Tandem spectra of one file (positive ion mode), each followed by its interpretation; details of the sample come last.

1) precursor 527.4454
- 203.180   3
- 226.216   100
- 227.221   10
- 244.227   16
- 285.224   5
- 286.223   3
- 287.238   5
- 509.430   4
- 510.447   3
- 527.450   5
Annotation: The ion is C35H59O3+. Another ion of the same compound would help confirm this. Much of the strong signal is not assigned to this ion. It comes off at 6.8 min.

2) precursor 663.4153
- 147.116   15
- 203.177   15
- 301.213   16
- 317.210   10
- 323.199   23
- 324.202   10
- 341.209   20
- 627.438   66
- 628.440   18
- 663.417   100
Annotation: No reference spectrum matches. No formula scored well. Losses from the precursor: HCl to 627.438. By mass alone: 147.116 C11H15+. It comes off at 6.9 min.

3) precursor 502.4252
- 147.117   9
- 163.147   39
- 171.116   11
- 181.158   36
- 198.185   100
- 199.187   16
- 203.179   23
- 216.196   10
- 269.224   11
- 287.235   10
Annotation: Best ion formula, uncertain: C32H56NO3+. Class: Prenol lipids. It comes off at 6.2 min.
Assigned peaks: 287.235: C20H31O+; 269.224: C20H29+; 203.179: C15H23+; 198.185: C12H24NO+; 181.158: C12H21O+; 171.116: C13H15+; 163.147: C12H19+; 147.117: C11H15+

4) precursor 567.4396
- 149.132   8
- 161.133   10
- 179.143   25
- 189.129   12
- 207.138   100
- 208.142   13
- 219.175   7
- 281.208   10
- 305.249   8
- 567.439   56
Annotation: Tentatively CCCCCC=CCC=CCC=CCC=CCCCC(=O)OCCCCCCCCCCCCCCC(=O)O or a related isomer (C35H60O4, [M+Na]+). Class: Fatty Acyls. Another ion of the same compound would help confirm this. It comes off at 6.8 min.
Assigned peaks: 567.439: C35H60NaO4+ (precursor); 281.208: C15H30NaO3+; 207.138: C13H19O2+; 179.143: C12H19O+

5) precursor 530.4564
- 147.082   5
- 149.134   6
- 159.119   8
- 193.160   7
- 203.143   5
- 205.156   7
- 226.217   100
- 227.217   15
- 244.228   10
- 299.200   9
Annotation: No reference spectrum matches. Formula candidates: C34H60NO3+ (score 0.45, explains 38%). It comes off at 6.4 min.

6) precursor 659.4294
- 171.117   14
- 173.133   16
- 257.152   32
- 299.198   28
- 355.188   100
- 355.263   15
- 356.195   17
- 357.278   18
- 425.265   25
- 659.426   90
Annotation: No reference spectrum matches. No formula scored well. By mass alone: 171.117 C13H15+. It comes off at 6.4 min.

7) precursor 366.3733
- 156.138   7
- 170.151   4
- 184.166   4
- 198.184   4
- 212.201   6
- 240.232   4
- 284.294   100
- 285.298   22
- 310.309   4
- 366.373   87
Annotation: Tentatively N-cyclohexyloctadecanamide, CCCCCCCCCCCCCCCCCC(=O)NC1CCCCC1 or a related isomer (C24H47NO, [M+H]+). It comes off at 6.2 min.
Structure candidates for C24H47NO [M+H]+, most likely first: N-cyclohexyloctadecanamide, CCCCCCCCCCCCCCCCCC(=O)NC1CCCCC1, p=63%; other, p=37%
Assigned peaks: 366.373: C24H48NO+ (precursor); 284.294: C18H38NO+ loss of C6H10; 240.232: C15H30NO+ loss of C9H18; 156.138: C9H18NO+

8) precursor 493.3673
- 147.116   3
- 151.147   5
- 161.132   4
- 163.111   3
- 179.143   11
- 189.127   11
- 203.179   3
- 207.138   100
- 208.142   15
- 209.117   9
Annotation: Best ion formula, uncertain: C33H49O3+. It comes off at 6.4 min.
Assigned peaks: 209.117: C12H17O3+; 207.138: C13H19O2+; 189.127: C13H17O+; 179.143: C12H19O+; 151.147: C11H19+

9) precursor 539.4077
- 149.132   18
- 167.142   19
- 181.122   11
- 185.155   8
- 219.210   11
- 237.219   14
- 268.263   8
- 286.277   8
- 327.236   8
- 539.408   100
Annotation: Best ion formula, uncertain: C33H56NaO4+. Another ion of the same compound would help confirm this. It comes off at 6.8 min.
Assigned peaks: 539.408: C33H56NaO4+ (precursor); 219.210: C16H27+; 181.122: C11H17O2+; 167.142: C11H19O+

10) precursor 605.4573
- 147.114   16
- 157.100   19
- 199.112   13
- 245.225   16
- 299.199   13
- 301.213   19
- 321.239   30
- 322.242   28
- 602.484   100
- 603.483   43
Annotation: Best ion formula, uncertain: C40H61O4+. Much of the strong signal is not assigned to this ion. It comes off at 6.3 min.

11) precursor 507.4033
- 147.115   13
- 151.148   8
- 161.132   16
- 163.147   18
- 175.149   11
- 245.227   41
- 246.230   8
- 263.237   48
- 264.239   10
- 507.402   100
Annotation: Best ion formula, uncertain: C31H55O5+. Another ion of the same compound would help confirm this. It comes off at 6.3 min.
Assigned peaks: 507.402: C31H55O5+ (precursor); 263.237: C18H31O+; 163.147: C12H19+; 151.148: C11H19+

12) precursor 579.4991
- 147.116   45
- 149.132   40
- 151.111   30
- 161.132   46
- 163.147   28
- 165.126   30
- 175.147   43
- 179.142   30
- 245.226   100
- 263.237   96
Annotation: Tentatively CCCCCCC(O)CC=CCCCCCCCC(=O)OC(CC=CCCCCCCCC(=O)O)CCCCCC or a related isomer (C36H66O5, [M+H]+). Class: Fatty Acyls. It comes off at 6.3 min.
Structure candidates for C36H66O5 [M+H]+, most likely first: CCCCCCC(O)CC=CCCCCCCCC(=O)OC(CC=CCCCCCCCC(=O)O)CCCCCC, p=10%; CCCCCCC(CC=CCCCCCCCC(=O)O)OC(CC=CCCCCCCCC(=O)O)CCCCCC, p=7%; CCCCCC=CCC(CCCCCCCCC(=O)O)OC(CC=CCCCCC)CCCCCCCCC(=O)O, p=5%; 10-[(Z)-10-hydroxyoctadec-12-enoyl]oxyoctadec-12-enoic acid, CCCCCC=CCC(O)CCCCCCCCC(=O)OC(CC=CCCCCC)CCCCCCCCC(=O)O, p=4%; CCCCCC=CCCC(CCCCCCCC(=O)O)OC(CCC=CCCCCC)CCCCCCCC(=O)O, p=3%; other, p=71%
Assigned peaks: 263.237: C18H31O+; 245.226: C18H29+; 179.142: C12H19O+; 175.147: C13H19+; 165.126: C11H17O+; 163.147: C12H19+; 151.111: C10H15O+; 147.116: C11H15+

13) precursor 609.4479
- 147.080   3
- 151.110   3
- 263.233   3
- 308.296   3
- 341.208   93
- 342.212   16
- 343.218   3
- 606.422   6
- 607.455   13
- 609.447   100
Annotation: Best ion formula, uncertain: C37H62NaO5+. Another ion of the same compound would help confirm this. It comes off at 6.7 min.
Assigned peaks: 609.447: C37H62NaO5+ (precursor); 341.208: C20H30NaO3+

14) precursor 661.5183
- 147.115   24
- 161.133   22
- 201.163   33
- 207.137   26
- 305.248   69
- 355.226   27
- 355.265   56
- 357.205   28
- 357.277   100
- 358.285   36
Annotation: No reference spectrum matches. No formula scored well. It comes off at 6.7 min.

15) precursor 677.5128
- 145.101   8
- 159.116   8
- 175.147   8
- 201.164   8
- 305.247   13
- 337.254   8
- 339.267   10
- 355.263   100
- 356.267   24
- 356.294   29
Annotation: Best ion formula, uncertain: C44H69O5+. This scan alone may not settle the call. It comes off at 6.5 min.
Assigned peaks: 355.263: C24H35O2+; 339.267: C24H35O+; 305.247: C20H33O2+; 201.164: C15H21+; 175.147: C13H19+

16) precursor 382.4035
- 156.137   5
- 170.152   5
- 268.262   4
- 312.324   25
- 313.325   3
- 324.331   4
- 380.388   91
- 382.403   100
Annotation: The ion is C25H52NO+. It comes off at 6.8 min.

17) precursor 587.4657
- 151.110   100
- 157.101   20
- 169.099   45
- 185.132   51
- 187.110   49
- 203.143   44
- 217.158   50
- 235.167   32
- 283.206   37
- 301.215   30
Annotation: Best ion formula, uncertain: C37H63O5+. It comes off at 6.7 min.
Assigned peaks: 301.215: C20H29O2+; 283.206: C20H27O+; 217.158: C15H21O+; 185.132: C14H17+; 151.110: C10H15O+

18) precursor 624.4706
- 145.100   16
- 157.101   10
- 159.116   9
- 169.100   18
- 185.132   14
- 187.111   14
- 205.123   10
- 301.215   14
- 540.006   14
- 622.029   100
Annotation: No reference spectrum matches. No formula scored well. By mass alone: 169.100 C13H13+. It comes off at 6.4 min.

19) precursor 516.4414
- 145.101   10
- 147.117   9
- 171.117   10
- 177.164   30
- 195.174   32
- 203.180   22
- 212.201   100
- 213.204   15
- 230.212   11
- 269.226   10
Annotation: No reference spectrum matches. Formula candidates: C33H58NO3+ (score 0.73, explains 48%). If right, neutral C33H57NO3, [M+H]+. If C33H58NO3+: main product ions: 269.226 C20H29+, 212.201 C13H26NO+, 195.174 C13H23O+, 171.117 C13H15+, 147.117 C11H15+. It comes off at 6.5 min.

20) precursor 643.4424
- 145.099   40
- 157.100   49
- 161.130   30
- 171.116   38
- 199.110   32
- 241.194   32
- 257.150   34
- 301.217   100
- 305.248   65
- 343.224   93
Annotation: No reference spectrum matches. No formula scored well. By mass alone: 171.116 C13H15+. It comes off at 6.9 min.

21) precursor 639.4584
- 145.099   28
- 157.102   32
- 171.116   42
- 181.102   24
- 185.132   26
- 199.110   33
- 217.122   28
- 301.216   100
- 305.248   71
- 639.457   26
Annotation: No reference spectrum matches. No formula scored well. By mass alone: 171.116 C13H15+. It comes off at 6.9 min.

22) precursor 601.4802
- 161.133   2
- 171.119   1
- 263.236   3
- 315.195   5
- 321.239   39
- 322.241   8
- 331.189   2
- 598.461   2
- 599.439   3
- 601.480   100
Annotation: Best ion formula, uncertain: C36H66NaO5+. It comes off at 6.3 min.
Assigned peaks: 601.480: C36H66NaO5+ (precursor); 321.239: C18H34NaO3+; 263.236: C18H31O+

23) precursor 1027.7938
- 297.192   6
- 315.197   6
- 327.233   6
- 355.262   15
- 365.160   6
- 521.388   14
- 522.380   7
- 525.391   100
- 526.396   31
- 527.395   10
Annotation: The ion is C64H108NaO8+. Another ion of the same compound would help confirm this. Much of the strong signal is not assigned to this ion. It comes off at 6.5 min.

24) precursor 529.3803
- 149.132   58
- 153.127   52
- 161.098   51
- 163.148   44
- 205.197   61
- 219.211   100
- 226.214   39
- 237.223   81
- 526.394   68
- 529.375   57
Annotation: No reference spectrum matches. No formula scored well. By mass alone: 163.148 C12H19+, 153.127 C10H17O+. It comes off at 6.5 min.

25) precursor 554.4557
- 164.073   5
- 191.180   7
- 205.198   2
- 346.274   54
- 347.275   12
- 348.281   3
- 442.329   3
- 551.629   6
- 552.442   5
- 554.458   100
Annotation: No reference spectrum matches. Formula candidates: C36H60NO3+ (score 0.53, explains 46%). If right, neutral C36H59NO3, [M+H]+. If C36H60NO3+: peaks explained: 442.329 C28H44NO3+, 346.274 C22H36NO2+. It comes off at 6.8 min.

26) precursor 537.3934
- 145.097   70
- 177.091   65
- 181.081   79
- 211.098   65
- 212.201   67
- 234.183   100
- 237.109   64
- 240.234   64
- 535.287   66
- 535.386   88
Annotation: Best ion formula, uncertain: C35H53O4+. It comes off at 6.5 min.

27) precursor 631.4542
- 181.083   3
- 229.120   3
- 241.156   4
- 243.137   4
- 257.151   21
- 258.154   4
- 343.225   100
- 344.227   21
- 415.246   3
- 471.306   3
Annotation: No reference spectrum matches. No formula scored well. It comes off at 6.7 min.

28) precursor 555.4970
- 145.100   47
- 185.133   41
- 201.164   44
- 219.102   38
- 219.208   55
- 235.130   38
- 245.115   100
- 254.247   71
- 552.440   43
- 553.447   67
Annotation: Best ion formula, uncertain: C34H67O5+. This scan alone may not settle the call. It comes off at 6.6 min.

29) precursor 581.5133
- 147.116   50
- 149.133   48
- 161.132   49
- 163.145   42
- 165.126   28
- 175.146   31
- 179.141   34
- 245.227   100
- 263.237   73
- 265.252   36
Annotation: The ion is C36H69O5+. It comes off at 6.6 min.

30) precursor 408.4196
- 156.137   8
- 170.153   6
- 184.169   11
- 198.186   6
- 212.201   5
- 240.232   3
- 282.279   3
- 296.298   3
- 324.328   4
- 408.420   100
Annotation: Tentatively CCCCCCCCC=CCCCCCCCCCCCC(=O)NCCCCC or a related isomer (C27H53NO, [M+H]+). It comes off at 6.8 min.
Structure candidates for C27H53NO [M+H]+, most likely first: CCCCCCCCC=CCCCCCCCCCCCC(=O)NCCCCC, p=55%; other, p=45%
Assigned peaks: 408.420: C27H54NO+ (precursor); 282.279: C18H36NO+ loss of C9H18; 240.232: C15H30NO+ loss of C12H24; 184.169: C11H22NO+; 170.153: C10H20NO+; 156.137: C9H18NO+

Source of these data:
Instrument: maXis
Run details: material: synthetic acyl ester mixture with fatty acid C20:4; method: LC-MS/MS, maXis Q-ToF, positive mode; run type: standard
Data set: Synthetic mixtures of acyl esters
